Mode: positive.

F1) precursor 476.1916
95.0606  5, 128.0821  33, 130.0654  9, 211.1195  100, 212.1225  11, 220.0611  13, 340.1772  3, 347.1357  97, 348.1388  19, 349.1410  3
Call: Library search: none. No confident formula. Small ions: 130.0654 C9H8N+, 128.0821 C5H10N3O+. Retention 636 s.

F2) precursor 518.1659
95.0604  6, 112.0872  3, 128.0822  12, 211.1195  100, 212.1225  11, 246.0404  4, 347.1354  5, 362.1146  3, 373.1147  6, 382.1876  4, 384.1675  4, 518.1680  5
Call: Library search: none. No confident formula. Small ions: 128.0822 C5H10N3O+, 95.0604 C5H7N2+. Retention 638 s.

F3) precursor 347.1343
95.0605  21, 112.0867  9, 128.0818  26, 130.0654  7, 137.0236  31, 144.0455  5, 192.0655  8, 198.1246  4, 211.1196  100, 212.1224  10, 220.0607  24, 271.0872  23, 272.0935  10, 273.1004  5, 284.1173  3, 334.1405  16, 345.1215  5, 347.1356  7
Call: Likely formula C16H18N4O5 ([M+H]+, ion C16H19N4O5+). Retention 635 s.
Possible structures for C16H18N4O5 [M+H]+ (probability): CC1OC(c2cccc(O)c2O)=NC1C(=O)N(O)CCc1c[nH]cn1 30%; OPV, CC1ON(CCc2cnc[nH]2)C(=O)C1NC(=O)c1cccc(O)c1O 23%; something else 47%
Peaks: 95.0605 = C5H7N2+; 112.0867 = C5H10N3+; 128.0818 = C5H10N3O+; 130.0654 = C9H8N+; 137.0236 = C7H5O3+; 144.0455 = C9H6NO+; 192.0655 = C10H10NO3+ loss of C6H9N3O2; 211.1196 = C9H15N4O2+ loss of C7H4O3; 220.0607 = C11H10NO4+ loss of C5H9N3O; 347.1356 = C16H19N4O5+ (precursor)

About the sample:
Species: Pseudomonas putida
Instrument: maXis
Preparation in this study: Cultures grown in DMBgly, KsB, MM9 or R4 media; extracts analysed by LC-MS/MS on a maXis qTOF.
Strain: BW11M1
Medium: DMBgly
Project: Dataset Creation from GNPS Molcular Networking - Pseudomonas, streptomycetes, and Nocardia spp.
